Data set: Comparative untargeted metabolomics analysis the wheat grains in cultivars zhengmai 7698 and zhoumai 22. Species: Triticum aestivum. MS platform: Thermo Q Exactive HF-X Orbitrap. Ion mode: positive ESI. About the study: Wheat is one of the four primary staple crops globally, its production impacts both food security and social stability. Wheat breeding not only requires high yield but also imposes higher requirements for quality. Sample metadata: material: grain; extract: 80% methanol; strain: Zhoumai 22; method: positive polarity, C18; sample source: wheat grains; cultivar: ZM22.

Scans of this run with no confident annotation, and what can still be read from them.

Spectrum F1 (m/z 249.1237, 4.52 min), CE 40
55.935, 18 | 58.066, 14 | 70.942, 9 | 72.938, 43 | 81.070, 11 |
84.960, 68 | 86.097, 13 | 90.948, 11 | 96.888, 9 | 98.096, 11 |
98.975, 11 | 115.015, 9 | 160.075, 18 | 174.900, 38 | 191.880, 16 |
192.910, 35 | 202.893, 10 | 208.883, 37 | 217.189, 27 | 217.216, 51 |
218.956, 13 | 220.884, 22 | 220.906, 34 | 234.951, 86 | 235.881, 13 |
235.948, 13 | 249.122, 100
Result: Likely inorganic or metal-containing ion. (p = 0.80) The spectrum may be mixed.

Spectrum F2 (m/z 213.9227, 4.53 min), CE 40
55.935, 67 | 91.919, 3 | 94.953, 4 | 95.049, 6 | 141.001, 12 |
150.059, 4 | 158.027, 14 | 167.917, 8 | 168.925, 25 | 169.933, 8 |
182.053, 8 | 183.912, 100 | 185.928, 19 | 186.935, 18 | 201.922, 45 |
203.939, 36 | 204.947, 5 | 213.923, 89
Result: Likely inorganic or metal-containing ion. (p = 0.80) The spectrum may be mixed.

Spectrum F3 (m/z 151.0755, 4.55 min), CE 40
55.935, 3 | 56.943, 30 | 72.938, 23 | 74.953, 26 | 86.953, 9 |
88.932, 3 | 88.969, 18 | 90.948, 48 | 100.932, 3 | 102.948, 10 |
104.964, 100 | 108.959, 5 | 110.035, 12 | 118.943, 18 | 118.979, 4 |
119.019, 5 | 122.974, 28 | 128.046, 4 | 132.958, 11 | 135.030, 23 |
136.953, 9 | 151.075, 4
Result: Likely inorganic or metal-containing ion. (p = 0.80) The spectrum may be mixed.

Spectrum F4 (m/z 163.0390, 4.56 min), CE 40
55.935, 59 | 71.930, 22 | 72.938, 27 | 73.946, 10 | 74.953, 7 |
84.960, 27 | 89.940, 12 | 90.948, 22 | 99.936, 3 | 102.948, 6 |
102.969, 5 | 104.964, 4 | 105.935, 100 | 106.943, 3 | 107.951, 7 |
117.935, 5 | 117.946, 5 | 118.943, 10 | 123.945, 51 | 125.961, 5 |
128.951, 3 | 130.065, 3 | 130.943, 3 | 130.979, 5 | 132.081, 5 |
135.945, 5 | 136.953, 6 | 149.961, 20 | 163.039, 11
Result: Likely inorganic or metal-containing ion. (p = 0.80) The spectrum may be mixed.

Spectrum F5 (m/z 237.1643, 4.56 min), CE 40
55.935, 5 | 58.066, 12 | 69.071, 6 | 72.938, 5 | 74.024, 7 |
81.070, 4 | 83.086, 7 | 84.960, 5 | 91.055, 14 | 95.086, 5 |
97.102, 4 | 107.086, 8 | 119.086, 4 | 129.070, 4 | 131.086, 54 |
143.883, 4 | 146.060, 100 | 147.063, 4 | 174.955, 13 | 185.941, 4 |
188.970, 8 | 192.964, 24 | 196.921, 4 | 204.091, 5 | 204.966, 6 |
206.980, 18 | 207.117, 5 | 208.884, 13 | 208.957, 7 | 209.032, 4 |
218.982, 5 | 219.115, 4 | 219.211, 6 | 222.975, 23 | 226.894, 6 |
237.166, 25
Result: Fragments with one fitting formula: 131.086 C10H11+, 107.086 C8H11+, 91.055 C7H7+, 58.066 C3H8N+. No formula scored well. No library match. The spectrum may be mixed.

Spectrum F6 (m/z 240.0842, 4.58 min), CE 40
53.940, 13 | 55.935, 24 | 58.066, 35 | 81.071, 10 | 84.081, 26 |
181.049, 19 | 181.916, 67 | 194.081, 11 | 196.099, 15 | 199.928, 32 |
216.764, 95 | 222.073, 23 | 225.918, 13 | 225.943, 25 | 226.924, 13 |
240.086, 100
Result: Precursor loses H2O to 222.073. Fragments with one fitting formula: 84.081 C5H10N+, 58.066 C3H8N+. No formula scored well. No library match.

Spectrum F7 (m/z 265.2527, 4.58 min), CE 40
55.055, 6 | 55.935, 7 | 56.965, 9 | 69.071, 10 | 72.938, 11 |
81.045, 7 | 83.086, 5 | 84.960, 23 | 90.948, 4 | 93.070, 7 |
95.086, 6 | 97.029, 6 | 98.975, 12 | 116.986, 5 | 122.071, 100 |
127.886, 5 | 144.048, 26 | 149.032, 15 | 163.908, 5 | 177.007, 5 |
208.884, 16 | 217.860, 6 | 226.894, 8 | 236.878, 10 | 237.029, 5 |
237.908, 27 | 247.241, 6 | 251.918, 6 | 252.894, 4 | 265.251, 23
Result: Composition C18H33O+; not identified further. This ion alone may not settle the call. The spectrum may be mixed.

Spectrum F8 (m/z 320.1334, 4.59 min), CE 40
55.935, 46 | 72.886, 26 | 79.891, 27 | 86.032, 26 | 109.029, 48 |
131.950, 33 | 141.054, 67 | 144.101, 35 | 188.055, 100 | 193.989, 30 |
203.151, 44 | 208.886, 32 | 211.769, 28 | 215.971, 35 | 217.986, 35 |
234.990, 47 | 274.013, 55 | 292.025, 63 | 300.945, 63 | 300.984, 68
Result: Ion formula probably C10H14N11O2+. This ion alone may not settle the call. Much of the strong signal is not assigned to this ion. The spectrum may be mixed.

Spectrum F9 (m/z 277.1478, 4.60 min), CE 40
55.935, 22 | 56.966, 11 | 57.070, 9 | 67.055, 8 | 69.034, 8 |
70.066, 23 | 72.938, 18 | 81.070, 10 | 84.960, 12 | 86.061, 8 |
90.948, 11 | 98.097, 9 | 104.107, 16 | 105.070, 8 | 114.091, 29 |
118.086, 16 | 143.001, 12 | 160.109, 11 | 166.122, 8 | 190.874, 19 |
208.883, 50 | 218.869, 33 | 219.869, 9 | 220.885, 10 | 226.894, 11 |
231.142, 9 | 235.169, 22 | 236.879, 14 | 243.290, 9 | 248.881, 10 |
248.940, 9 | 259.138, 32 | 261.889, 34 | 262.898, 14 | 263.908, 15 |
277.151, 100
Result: Precursor loses H2O to 259.138. Fragments with one fitting formula: 118.086 C5H12NO2+, 105.070 C8H9+, 98.097 C6H12N+, 81.070 C6H9+, 70.066 C4H8N+, 69.034 C4H5O+, 67.055 C5H7+, 57.070 C4H9+. No formula scored well. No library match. The spectrum may be mixed.

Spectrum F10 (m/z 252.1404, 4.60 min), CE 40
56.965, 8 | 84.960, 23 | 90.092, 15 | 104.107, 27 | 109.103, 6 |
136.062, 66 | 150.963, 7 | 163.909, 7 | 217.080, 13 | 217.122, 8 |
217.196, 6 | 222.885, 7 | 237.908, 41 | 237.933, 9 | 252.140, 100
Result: Fragments with one fitting formula: 90.092 C4H12NO+. No formula scored well. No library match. The spectrum may be mixed.

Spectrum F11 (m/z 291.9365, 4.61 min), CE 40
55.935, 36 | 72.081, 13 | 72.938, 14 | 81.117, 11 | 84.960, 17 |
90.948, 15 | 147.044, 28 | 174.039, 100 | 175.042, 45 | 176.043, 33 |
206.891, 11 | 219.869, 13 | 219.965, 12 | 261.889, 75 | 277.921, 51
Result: Likely inorganic or metal-containing ion. A better scan would help confirm this. (p = 0.78) The spectrum may be mixed.

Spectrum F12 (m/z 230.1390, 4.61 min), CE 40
55.935, 8 | 58.066, 14 (C3H8N+) | 59.069, 5 | 60.082, 19 (C3H10N+) | 61.085, 6 |
70.066, 79 (C4H8N+) | 71.069, 36 | 114.055, 10 (C5H8NO2+) | 114.092, 4 | 115.059, 10 |
124.076, 11 (C7H10NO+) | 125.079, 12 | 134.060, 5 (C8H8NO+ loss of C3H12O3) | 142.086, 62 (C7H12NO2+ loss of C4H8O2) | 143.090, 100 |
152.070, 13 (C8H10NO2+ loss of C3H10O2) | 170.082, 4 (C8H12NO3+ loss of C3H8O) | 171.085, 5 | 215.913, 4
Result: Ion formula probably C11H20NO4+. Possibly formed in the source. (p = 0.76) The spectrum may be mixed.

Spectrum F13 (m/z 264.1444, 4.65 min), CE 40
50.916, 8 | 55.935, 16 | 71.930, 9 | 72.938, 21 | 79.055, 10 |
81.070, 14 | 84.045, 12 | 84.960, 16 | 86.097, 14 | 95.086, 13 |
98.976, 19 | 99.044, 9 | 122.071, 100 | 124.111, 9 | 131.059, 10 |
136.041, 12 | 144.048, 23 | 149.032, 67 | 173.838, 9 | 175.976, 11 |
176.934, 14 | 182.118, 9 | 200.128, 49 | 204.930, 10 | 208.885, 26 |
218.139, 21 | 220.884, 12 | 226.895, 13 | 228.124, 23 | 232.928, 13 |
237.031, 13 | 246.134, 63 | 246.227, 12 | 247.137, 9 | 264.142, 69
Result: Precursor loses H2O to 246.134, 2 H2O to 228.124, CH2O2 to 218.139, CH2O2 + H2O to 200.128. Fragments with one fitting formula: 122.071 C6H8N3+, 95.086 C7H11+, 86.097 C5H12N+, 84.045 C4H6NO+, 81.070 C6H9+. No formula scored well. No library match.

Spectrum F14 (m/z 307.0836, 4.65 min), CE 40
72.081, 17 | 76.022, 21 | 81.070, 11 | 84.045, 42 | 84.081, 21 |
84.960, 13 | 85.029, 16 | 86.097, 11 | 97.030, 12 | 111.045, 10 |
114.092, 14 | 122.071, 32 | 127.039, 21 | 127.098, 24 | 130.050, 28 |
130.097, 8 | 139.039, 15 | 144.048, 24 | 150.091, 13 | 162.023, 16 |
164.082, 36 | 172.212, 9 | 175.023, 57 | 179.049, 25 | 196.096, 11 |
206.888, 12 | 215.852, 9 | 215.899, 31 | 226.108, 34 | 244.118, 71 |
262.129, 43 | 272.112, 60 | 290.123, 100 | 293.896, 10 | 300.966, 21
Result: Fragments with one fitting formula: 139.039 C7H7O3+, 127.098 C5H11N4+, 122.071 C6H8N3+, 114.092 C6H12NO+, 111.045 C6H7O2+, 86.097 C5H12N+, 85.029 C4H5O2+, 84.081 C5H10N+, 84.045 C4H6NO+, 81.070 C6H9+, 72.081 C4H10N+. No formula scored well. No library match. The spectrum may be mixed.

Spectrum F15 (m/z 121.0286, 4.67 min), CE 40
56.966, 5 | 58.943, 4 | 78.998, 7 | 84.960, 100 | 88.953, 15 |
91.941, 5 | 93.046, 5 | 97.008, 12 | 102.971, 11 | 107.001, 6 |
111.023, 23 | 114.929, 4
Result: Ion formula probably C7H5O2+. Possibly formed in the source. Much of the strong signal is not assigned to this ion. The spectrum may be mixed.
